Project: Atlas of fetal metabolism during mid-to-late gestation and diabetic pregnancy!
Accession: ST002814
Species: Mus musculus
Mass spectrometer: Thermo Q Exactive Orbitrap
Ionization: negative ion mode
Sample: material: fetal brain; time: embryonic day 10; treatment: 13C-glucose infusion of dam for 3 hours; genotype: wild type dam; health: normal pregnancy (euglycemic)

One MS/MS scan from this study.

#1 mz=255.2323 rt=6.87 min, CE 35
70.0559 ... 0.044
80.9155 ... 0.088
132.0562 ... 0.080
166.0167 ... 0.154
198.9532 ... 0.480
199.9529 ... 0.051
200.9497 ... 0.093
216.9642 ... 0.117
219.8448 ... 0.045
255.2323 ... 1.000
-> C16H31O2-; most likely C16H32O2 as [M-H]-. No structure assigned. The spectrum may be mixed.
